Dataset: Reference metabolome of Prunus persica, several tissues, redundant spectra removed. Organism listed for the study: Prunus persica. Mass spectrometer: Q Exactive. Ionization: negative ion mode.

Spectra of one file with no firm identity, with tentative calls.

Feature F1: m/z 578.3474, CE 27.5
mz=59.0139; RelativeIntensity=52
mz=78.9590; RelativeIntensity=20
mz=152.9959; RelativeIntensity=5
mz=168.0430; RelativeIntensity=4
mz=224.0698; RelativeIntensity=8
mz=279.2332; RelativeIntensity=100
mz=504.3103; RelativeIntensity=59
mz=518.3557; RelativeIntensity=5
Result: Probably LPC 18:2, C26H50NO7P, as [M+CH3COO]-.
Peak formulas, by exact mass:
59.0139 C2H3O2-
78.9590 O3P-
152.9959 C3H6O5P-
224.0698 C7H15NO5P-
279.2332 C18H31O2-
504.3103 C25H47NO7P- loss of C3H6O2

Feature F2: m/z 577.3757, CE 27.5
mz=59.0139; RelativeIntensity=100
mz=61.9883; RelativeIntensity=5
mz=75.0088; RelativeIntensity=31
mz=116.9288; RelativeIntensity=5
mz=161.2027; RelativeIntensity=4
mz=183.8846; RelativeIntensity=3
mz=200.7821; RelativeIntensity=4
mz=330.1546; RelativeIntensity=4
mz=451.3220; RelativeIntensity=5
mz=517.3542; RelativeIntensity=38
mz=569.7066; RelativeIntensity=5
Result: Losses from the precursor: C2H4O2 to 517.3542. Fragments with one fitting formula: 75.0088 C2H3O3-, 59.0139 C2H3O2-. Formula candidates: C34H49N4O4- (68% of fragment height); C33H53O8- (62% of fragment height).

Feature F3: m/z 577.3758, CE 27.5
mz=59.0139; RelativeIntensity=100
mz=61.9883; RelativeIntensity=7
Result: Fragments with one fitting formula: 59.0139 C2H3O2-. Formula candidates: C34H49N4O4- (80% of fragment height).

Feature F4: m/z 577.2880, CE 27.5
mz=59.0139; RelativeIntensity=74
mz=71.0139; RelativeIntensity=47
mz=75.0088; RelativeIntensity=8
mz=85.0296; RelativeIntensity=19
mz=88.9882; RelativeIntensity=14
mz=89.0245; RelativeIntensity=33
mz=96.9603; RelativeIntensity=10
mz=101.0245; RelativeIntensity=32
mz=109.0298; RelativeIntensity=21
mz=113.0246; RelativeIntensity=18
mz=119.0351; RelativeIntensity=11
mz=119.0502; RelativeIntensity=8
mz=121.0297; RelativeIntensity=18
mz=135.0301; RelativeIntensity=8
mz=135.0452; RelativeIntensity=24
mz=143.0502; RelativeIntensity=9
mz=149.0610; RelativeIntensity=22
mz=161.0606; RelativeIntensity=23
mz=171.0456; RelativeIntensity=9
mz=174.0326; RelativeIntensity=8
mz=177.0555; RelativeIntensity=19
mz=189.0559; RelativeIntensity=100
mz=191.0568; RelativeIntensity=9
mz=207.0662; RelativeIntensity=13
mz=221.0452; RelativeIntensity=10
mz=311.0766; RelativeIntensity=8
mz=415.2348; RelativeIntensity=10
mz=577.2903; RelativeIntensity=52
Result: Losses from the precursor: C6H10O5 to 415.2348. Fragments with one fitting formula: 119.0351 C4H7O4-, 113.0246 C5H5O3-, 109.0298 C6H5O2-, 101.0245 C4H5O3-, 89.0245 C3H5O3-, 85.0296 C4H5O2-, 75.0088 C2H3O3-, 71.0139 C3H3O2-, 59.0139 C2H3O2-. Formula candidates: C27H45O13- (97% of fragment height); C28H41N4O9- (97% of fragment height).

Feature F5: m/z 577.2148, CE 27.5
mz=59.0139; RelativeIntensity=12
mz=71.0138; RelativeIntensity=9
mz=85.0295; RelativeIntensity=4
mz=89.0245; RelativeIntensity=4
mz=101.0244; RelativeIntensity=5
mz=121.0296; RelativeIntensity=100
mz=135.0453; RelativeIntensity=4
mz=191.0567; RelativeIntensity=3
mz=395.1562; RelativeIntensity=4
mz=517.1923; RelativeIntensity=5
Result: Formula candidates: C25H37O15- (100% of fragment height). Under C25H37O15-: assigned ions: 517.1923 C23H33O13-, 135.0453 C8H7O2-, 121.0296 C7H5O2-, 101.0244 C4H5O3-, 89.0245 C3H5O3-, 71.0138 C3H3O2-, 59.0139 C2H3O2-.

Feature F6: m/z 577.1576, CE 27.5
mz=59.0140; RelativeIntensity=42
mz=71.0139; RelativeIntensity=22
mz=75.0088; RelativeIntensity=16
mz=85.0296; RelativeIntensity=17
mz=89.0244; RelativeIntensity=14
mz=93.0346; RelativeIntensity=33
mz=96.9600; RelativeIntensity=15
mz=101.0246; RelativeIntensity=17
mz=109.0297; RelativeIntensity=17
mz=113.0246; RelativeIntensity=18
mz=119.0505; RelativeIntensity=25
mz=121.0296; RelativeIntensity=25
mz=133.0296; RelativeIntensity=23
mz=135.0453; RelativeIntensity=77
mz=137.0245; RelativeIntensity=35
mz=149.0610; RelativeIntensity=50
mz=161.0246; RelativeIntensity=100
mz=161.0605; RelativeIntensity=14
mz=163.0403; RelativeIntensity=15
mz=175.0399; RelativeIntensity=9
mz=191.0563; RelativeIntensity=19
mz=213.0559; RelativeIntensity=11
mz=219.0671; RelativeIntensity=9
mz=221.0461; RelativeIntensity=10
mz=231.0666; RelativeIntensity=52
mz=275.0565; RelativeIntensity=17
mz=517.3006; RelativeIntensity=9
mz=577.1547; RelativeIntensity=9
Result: Fragments with one fitting formula: 113.0246 C5H5O3-, 109.0297 C6H5O2-, 101.0246 C4H5O3-, 93.0346 C6H5O-, 89.0244 C3H5O3-, 85.0296 C4H5O2-, 75.0088 C2H3O3-, 71.0139 C3H3O2-, 59.0140 C2H3O2-. Formula candidates: C27H29O14- (96% of fragment height).

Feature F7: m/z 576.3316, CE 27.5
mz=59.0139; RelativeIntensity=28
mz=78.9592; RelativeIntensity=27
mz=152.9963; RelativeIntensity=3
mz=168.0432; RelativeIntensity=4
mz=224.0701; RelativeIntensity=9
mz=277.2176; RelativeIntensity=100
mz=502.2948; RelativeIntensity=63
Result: Ion C28H51NO9P-, likely [M+CH3COO]- of C26H48NO7P; structure open. Likely class: Glycerophospholipids.
Peak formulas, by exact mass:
59.0139 C2H3O2-
78.9592 O3P-
168.0432 C4H11NO4P-
224.0701 C7H15NO5P-
277.2176 C18H29O2-
502.2948 C25H45NO7P- loss of C3H6O2

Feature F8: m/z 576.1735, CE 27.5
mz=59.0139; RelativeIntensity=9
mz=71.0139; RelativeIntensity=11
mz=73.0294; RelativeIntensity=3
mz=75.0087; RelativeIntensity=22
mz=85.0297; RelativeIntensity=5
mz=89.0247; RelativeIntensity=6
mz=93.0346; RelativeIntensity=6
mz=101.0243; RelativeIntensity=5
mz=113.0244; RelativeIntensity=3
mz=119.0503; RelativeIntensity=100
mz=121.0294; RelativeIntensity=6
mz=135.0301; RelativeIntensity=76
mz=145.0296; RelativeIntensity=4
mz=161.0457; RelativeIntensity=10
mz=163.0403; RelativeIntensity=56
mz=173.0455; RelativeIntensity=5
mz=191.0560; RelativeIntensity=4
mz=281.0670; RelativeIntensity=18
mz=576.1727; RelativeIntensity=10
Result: Fragments with one fitting formula: 161.0457 C6H9O5-, 93.0346 C6H5O-, 89.0247 C3H5O3-, 75.0087 C2H3O3-, 71.0139 C3H3O2-, 59.0139 C2H3O2-. Formula candidates: C27H30NO13- (100% of fragment height).

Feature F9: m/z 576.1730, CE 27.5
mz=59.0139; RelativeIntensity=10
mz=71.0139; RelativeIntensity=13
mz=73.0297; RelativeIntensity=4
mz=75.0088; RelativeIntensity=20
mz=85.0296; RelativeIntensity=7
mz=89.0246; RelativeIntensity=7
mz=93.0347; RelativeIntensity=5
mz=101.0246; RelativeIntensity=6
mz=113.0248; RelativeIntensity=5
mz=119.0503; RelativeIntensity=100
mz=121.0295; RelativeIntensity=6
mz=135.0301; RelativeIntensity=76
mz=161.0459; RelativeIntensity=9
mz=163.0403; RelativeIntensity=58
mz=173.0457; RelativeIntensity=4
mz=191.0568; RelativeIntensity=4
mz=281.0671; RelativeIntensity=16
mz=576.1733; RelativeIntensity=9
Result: Formula candidates: C27H30NO13- (100% of fragment height). The first would be C27H31NO13 as [M-H]-. Under C27H30NO13-: peaks explained: 281.0671 C13H13O7-, 163.0403 C9H7O3-, 161.0459 C6H9O5-, 135.0301 C4H7O5-, 121.0295 C7H5O2-, 119.0503 C8H7O-, 113.0248 C5H5O3-, 101.0246 C4H5O3-, 93.0347 C6H5O-, 89.0246 C3H5O3-, 85.0296 C4H5O2-, 75.0088 C2H3O3-, 71.0139 C3H3O2-, 59.0139 C2H3O2-.

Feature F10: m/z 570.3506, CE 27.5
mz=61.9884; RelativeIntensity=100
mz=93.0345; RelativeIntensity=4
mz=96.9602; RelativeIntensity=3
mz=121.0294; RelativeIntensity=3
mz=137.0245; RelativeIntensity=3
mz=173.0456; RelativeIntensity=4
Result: Formula candidates: C26H52NO12- (81% of fragment height).

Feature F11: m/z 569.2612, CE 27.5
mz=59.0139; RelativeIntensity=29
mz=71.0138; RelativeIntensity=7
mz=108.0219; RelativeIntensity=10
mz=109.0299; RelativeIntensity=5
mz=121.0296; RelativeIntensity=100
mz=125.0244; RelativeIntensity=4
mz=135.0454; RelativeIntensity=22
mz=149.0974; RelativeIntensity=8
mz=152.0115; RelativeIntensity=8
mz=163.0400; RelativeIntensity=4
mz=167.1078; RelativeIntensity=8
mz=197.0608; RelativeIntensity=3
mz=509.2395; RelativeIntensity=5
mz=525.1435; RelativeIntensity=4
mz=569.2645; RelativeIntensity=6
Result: Formula candidates: C28H41O12- (97% of fragment height). Under C28H41O12-: fragments: 509.2395 C26H37O10-, 167.1078 C10H15O2-, 163.0400 C9H7O3-, 149.0974 C10H13O-, 135.0454 C8H7O2-, 125.0244 C6H5O3-, 121.0296 C7H5O2-, 109.0299 C6H5O2-, 71.0138 C3H3O2-, 59.0139 C2H3O2-.

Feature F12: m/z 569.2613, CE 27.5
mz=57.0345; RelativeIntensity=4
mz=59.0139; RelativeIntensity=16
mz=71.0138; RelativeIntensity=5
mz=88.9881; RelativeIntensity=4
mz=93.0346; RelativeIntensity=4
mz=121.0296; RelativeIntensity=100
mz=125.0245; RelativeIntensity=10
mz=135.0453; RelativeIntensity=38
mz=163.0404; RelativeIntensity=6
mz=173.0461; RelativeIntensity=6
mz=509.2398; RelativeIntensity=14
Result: Losses from the precursor: C2H4O2 to 509.2398. Formula candidates: C28H41O12- (94% of fragment height). Under C28H41O12-: main product ions: 509.2398 C26H37O10-, 173.0461 C7H9O5-, 163.0404 C9H7O3-, 135.0453 C8H7O2-, 125.0245 C6H5O3-, 121.0296 C7H5O2-, 88.9881 C2HO4-, 71.0138 C3H3O2-, 59.0139 C2H3O2-, 57.0345 C3H5O-.

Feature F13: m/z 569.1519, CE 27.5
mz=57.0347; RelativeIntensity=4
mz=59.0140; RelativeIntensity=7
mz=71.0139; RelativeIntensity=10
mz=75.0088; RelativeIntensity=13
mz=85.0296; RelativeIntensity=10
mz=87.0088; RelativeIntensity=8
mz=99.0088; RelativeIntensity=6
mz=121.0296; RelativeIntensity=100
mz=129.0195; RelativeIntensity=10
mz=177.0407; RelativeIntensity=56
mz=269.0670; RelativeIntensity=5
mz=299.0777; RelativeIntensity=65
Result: Formula candidates: C25H29O15- (98% of fragment height). The first would be C25H30O15 as [M-H]-. Under C25H29O15-: assigned ions: 299.0777 C13H15O8-, 269.0670 C12H13O7-, 177.0407 C6H9O6-, 129.0195 C5H5O4-, 121.0296 C7H5O2-, 99.0088 C4H3O3-, 87.0088 C3H3O3-, 85.0296 C4H5O2-, 75.0088 C2H3O3-, 71.0139 C3H3O2-, 59.0140 C2H3O2-, 57.0347 C3H5O-.

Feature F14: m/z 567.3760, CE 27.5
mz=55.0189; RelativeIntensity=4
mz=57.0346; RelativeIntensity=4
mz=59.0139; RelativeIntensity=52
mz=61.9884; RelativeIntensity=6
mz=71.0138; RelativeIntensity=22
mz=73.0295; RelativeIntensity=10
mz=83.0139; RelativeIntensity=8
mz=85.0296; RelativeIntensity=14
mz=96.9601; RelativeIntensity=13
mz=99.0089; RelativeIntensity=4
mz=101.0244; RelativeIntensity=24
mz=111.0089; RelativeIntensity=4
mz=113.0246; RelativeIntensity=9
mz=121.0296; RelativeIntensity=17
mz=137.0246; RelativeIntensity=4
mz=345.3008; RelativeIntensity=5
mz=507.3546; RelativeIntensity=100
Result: Tentative composition C28H55O11-.
Peak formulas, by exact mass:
55.0189 C3H3O-
57.0346 C3H5O-
59.0139 C2H3O2-
71.0138 C3H3O2-
73.0295 C3H5O2-
83.0139 C4H3O2-
85.0296 C4H5O2-
101.0244 C4H5O3-
113.0246 C5H5O3-
121.0296 C7H5O2-
345.3008 C20H41O4-
507.3546 C26H51O9- loss of C2H4O2

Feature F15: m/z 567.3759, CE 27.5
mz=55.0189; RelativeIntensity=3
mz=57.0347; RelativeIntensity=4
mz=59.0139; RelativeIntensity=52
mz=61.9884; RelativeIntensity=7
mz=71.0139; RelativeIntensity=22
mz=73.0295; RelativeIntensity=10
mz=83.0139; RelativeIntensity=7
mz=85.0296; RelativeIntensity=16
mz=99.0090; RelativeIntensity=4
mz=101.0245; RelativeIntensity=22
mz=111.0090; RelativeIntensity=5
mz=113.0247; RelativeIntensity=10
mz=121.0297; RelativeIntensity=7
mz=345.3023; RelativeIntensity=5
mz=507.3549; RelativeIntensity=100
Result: Tentative composition C28H55O11-.
Peak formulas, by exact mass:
59.0139 C2H3O2-
71.0139 C3H3O2-
73.0295 C3H5O2-
83.0139 C4H3O2-
85.0296 C4H5O2-
99.0090 C4H3O3-
101.0245 C4H5O3-
111.0090 C5H3O3-
113.0247 C5H5O3-
121.0297 C7H5O2-
345.3023 C20H41O4-
507.3549 C26H51O9- loss of C2H4O2

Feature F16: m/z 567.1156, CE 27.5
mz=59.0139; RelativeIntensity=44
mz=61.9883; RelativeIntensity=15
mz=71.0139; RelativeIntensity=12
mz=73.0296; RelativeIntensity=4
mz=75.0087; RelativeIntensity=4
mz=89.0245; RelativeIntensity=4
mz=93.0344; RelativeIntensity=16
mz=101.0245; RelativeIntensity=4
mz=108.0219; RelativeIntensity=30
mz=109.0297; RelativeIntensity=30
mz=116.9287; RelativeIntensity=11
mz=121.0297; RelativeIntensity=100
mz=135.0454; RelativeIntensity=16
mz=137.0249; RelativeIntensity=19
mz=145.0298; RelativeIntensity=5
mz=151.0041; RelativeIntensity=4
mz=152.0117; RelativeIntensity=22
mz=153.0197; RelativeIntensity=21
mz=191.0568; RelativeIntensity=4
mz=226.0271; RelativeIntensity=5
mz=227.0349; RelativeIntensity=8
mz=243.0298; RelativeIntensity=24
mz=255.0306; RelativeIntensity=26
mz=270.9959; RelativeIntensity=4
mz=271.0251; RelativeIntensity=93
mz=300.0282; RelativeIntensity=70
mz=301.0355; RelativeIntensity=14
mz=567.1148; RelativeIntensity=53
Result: Formula candidates: C28H23O13- (93% of fragment height); C16H27N2O20- (97% of fragment height). Under C28H23O13-: assigned ions: 301.0355 C15H9O7-, 243.0298 C13H7O5-, 227.0349 C13H7O4-, 191.0568 C7H11O6-, 153.0197 C7H5O4-, 145.0298 C9H5O2-, 137.0249 C7H5O3-, 135.0454 C8H7O2-, 121.0297 C7H5O2-, 109.0297 C6H5O2-, 101.0245 C4H5O3-, 93.0344 C6H5O-, 89.0245 C3H5O3-, 75.0087 C2H3O3-, 73.0296 C3H5O2-, 71.0139 C3H3O2-, 59.0139 C2H3O2-.

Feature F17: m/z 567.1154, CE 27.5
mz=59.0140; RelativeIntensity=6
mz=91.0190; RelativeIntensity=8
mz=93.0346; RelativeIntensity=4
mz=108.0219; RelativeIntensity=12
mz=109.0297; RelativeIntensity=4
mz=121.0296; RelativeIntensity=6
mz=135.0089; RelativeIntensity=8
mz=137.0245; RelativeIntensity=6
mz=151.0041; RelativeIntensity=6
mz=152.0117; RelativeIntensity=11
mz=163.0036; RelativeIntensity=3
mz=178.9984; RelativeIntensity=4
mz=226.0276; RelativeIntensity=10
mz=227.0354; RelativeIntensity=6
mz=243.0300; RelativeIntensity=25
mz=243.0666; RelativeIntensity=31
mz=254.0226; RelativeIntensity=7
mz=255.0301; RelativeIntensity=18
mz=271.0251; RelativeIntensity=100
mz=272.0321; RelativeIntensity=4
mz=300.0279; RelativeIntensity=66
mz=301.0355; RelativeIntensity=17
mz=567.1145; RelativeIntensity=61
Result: Tentatively O=C(OC1C(Oc2c(-c3ccc(O)c(O)c3)oc3cc(O)cc(O)c3c2=O)OC(CO)C(O)C1O)c1ccccc1 or a related isomer (C28H24O13, [M-H]-). Likely class: Flavonoids.
Structure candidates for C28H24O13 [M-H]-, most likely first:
O=C(OCC1OC(Oc2c(-c3ccc(O)c(O)c3)oc3cc(O)cc(O)c3c2=O)C(O)C(O)C1O)c1ccccc1: 30%
O=C(OC1C(Oc2c(-c3ccc(O)c(O)c3)oc3cc(O)cc(O)c3c2=O)OC(CO)C(O)C1O)c1ccccc1: 11%
O=C(OC1C(CO)OC(Oc2c(-c3ccc(O)c(O)c3)oc3cc(O)cc(O)c3c2=O)C(O)C1O)c1ccccc1 (in silico): 3%
none of these: 56%
Peak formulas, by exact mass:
59.0140 C2H3O2-
108.0219 C6H4O2-•
109.0297 C6H5O2-
121.0296 C7H5O2-
137.0245 C7H5O3-
152.0117 C7H4O4-•
227.0354 C13H7O4-
243.0300 C13H7O5-
243.0666 C14H11O4-
300.0279 C15H8O7-•
301.0355 C15H9O7-
567.1145 precursor

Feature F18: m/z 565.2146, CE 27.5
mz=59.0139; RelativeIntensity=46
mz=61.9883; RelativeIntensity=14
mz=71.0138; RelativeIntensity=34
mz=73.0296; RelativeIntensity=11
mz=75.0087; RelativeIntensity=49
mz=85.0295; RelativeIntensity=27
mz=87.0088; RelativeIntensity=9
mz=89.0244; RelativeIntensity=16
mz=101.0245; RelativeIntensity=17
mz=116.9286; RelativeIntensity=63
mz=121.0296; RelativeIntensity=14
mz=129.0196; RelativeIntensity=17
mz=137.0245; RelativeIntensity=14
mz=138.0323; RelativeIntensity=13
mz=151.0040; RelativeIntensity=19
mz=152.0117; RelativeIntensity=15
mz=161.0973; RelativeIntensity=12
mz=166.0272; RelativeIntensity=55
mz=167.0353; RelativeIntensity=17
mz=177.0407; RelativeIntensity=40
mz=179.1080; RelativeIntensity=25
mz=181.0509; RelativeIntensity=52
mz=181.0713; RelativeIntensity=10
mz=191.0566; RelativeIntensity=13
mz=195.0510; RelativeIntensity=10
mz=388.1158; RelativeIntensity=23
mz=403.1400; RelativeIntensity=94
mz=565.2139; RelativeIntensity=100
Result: Fragments with one fitting formula: 129.0196 C5H5O4-, 101.0245 C4H5O3-, 89.0244 C3H5O3-, 87.0088 C3H3O3-, 85.0295 C4H5O2-, 75.0087 C2H3O3-, 73.0296 C3H5O2-, 71.0138 C3H3O2-, 59.0139 C2H3O2-.

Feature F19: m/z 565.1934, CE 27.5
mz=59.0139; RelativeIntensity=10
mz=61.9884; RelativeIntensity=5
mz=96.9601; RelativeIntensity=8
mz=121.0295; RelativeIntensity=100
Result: Fragments with one fitting formula: 59.0139 C2H3O2-. Formula candidates: C28H29N4O9- (85% of fragment height).
